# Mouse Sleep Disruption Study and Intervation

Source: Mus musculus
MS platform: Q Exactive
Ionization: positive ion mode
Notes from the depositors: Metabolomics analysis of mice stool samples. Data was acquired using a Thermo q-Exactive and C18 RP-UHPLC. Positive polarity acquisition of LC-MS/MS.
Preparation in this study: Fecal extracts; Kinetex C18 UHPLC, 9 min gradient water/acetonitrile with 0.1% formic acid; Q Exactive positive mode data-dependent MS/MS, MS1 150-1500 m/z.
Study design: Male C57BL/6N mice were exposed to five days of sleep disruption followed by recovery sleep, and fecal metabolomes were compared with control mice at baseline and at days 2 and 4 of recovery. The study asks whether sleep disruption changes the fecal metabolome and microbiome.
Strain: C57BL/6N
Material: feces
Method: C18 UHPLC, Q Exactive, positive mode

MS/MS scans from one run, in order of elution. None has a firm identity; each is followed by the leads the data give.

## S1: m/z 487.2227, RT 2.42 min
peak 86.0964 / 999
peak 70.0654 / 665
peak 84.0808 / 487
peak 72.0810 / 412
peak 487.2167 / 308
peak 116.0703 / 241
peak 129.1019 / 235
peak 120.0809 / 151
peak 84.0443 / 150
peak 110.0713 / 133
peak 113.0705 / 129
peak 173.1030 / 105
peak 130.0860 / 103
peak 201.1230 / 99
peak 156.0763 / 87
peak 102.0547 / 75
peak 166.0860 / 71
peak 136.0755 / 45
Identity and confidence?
Fragments with one fitting formula: 120.0809 C8H10N+, 116.0703 C5H10NO2+, 113.0705 C5H9N2O+, 102.0547 C4H8NO2+, 86.0964 C5H12N+, 84.0808 C5H10N+, 84.0443 C4H6NO+, 72.0810 C4H10N+, 70.0654 C4H8N+. Often a marker: 120.0809 (phenylalanine immonium), 86.0964 (leucine or isoleucine immonium), 84.0808 (lysine or pipecolate immonium); isomers are possible.

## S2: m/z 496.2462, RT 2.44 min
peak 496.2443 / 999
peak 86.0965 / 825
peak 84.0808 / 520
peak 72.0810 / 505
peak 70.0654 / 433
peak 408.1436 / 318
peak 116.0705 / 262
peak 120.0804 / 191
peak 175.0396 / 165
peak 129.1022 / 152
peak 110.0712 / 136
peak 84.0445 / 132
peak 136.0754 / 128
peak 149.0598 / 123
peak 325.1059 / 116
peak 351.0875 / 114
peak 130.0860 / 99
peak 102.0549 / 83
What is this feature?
Ion formula probably C27H34N3O6+. Confidence 0.57.
Chance of each structure for C27H33N3O6 [M+H]+: COc1c2ccc(c1OC)Oc1cc(ccc1O)C=CC(=O)NCCCNCCCCNC(=O)C=C2 (0.09); COc1cc2cc(OC)c1C=CC(=O)NCCCCNCCCNC(=O)C=Cc1ccc(O)c(c1)O2 (0.05); COc1cc2ccc1Oc1cc(cc(OC)c1O)C=CC(=O)NCCCCNCCCNC(=O)C=C2 (in silico) (0.04); none of these (0.82)
Peak assignments: 70.0654: C4H8N+; 72.0810: C4H10N+; 84.0445: C4H6NO+; 84.0808: C5H10N+; 86.0965: C5H12N+; 102.0549: C4H8NO2+; 110.0712: C5H8N3+; 116.0705: C5H10NO2+; 120.0804: C8H10N+; 129.1022: C6H13N2O+; 136.0754: C8H10NO+; 149.0598: C9H9O2+; 175.0396: C10H7O3+; 325.1059: C19H17O5+ (C8H17N3O lost); 351.0875: C20H15O6+ (C7H19N3 lost); 408.1436: C23H22NO6+ (C4H12N2 lost); 496.2443: C27H34N3O6+ precursor

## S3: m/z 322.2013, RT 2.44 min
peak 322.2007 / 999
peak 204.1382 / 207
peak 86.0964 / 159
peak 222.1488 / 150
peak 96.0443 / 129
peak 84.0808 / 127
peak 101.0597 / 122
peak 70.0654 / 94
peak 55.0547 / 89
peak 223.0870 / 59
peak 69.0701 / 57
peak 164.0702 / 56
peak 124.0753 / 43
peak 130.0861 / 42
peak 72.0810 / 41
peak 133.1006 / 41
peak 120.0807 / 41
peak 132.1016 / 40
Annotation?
Ion formula probably C18H28NO4+. A better scan would help confirm this. Confidence 0.75.
Peak assignments: 55.0547: C4H7+; 69.0701: C5H9+; 70.0654: C4H8N+; 72.0810: C4H10N+; 84.0808: C5H10N+; 86.0964: C5H12N+; 96.0443: C5H6NO+; 101.0597: C5H9O2+; 120.0807: C8H10N+; 124.0753: C7H10NO+ (C11H18O3 lost); 132.1016: C6H14NO2+ (C12H14O2 lost); 133.1006: C10H13+ (C8H15NO4 lost); 164.0702: C9H10NO2+ (C9H18O2 lost); 204.1382: C13H18NO+ (C5H10O3 lost); 222.1488: C13H20NO2+ (C5H8O2 lost); 322.2007: C18H28NO4+ precursor

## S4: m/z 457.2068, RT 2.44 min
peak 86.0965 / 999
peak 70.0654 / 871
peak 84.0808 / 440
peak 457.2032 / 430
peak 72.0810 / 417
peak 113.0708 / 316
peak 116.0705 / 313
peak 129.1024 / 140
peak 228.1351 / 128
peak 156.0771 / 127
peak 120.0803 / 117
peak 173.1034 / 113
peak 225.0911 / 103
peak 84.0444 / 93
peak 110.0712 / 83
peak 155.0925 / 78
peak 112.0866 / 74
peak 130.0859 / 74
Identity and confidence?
Ranked ion formulas (unconfirmed): C23H29N4O6+ (score 0.15, explains 100%). Fragments with one fitting formula: 120.0803 C8H10N+, 116.0705 C5H10NO2+, 113.0708 C5H9N2O+, 86.0965 C5H12N+, 84.0808 C5H10N+, 84.0444 C4H6NO+, 72.0810 C4H10N+, 70.0654 C4H8N+. Often a marker: 86.0965 (leucine or isoleucine immonium), 84.0808 (lysine or pipecolate immonium), 70.0654 (proline immonium); isomers are possible.

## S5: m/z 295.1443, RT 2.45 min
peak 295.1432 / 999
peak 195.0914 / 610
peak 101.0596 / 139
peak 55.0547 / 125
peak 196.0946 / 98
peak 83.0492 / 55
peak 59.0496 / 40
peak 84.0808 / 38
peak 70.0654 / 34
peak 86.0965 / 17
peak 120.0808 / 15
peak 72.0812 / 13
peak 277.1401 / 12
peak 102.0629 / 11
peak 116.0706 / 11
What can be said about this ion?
[M+H]+ of C18H18N2O2; best candidate, uncertain: 5-(2-phenylbenzimidazol-1-yl)pentanoic acid, O=C(O)CCCCn1c(-c2ccccc2)nc2ccccc21. Confidence 0.62.
Chance of each structure for C18H18N2O2 [M+H]+: 5-(2-phenylbenzimidazol-1-yl)pentanoic acid, O=C(O)CCCCn1c(-c2ccccc2)nc2ccccc21 (0.62); 5-(acridin-9-ylamino)pentanoic acid, O=C(O)CCCCNc1c2ccccc2nc2ccccc12 (0.03); none of these (0.35)
Peak assignments: 55.0547: C4H7+; 59.0496: C3H7O+; 70.0654: C4H8N+; 83.0492: C5H7O+; 84.0808: C5H10N+; 101.0596: C5H9O2+ (C13H10N2 lost); 195.0914: C13H11N2+ (C5H8O2 lost); 295.1432: C18H19N2O2+ precursor

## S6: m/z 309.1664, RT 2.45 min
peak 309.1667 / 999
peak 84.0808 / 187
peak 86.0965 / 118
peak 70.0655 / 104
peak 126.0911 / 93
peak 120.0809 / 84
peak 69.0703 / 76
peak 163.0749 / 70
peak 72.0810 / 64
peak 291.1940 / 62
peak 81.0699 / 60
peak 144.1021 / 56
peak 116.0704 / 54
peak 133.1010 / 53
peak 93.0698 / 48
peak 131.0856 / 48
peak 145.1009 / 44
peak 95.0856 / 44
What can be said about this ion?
Ranked ion formulas (unconfirmed): C12H25N2O7+ (score 0.23, explains 95%). Fragments with one fitting formula: 145.1009 C11H13+, 144.1021 C7H14NO2+, 133.1010 C10H13+, 131.0856 C10H11+, 116.0704 C5H10NO2+, 95.0856 C7H11+, 93.0698 C7H9+, 86.0965 C5H12N+, 84.0808 C5H10N+, 81.0699 C6H9+, 72.0810 C4H10N+, 70.0655 C4H8N+, 69.0703 C5H9+. Often a marker: 86.0965 (leucine or isoleucine immonium), 84.0808 (lysine or pipecolate immonium), 70.0655 (proline immonium); isomers are possible.

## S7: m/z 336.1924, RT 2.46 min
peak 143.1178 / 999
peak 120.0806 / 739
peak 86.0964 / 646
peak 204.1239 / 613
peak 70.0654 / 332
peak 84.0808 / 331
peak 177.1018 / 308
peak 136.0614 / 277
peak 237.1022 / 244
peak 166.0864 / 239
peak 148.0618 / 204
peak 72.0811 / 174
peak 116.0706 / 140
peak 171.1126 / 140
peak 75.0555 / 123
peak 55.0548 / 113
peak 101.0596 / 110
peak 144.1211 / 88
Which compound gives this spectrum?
Ion formula probably C17H26N3O4+. A better scan would help confirm this. Confidence 0.73.
Chance of each structure for C17H25N3O4 [M+H]+: Leu-Gly-Phe, CC(C)CC(N)C(=O)NCC(=O)NC(Cc1ccccc1)C(=O)O (0.15); Gly-Leu-Phe, CC(C)CC(NC(=O)CN)C(=O)NC(Cc1ccccc1)C(=O)O (0.06); none of these (0.79)
Peak assignments: 55.0548: C4H7+; 70.0654: C4H8N+; 72.0811: C4H10N+; 75.0555: C2H7N2O+; 84.0808: C5H10N+; 86.0964: C5H12N+; 101.0596: C5H9O2+; 116.0706: C5H10NO2+; 120.0806: C8H10N+; 143.1178: C7H15N2O+ (C10H11NO3 lost); 166.0864: C9H12NO2+ (C8H14N2O2 lost); 171.1126: C8H15N2O2+ (C9H11NO2 lost); 177.1018: C10H13N2O+ (C7H13NO3 lost); 204.1239: C9H18NO4+ (C8H8N2 lost); 237.1022: C15H13N2O+ (C2H13NO3 lost)

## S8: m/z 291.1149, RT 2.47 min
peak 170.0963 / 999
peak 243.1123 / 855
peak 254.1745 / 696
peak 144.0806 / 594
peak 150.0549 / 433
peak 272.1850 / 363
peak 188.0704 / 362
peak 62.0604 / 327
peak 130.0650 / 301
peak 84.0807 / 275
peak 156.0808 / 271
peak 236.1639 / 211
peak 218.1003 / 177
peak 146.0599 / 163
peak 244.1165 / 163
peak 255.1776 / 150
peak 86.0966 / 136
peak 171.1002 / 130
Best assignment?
Probably not a sample metabolite as such: calcium adduct ion, CaC9H23N4O2S+. Confidence 0.50.
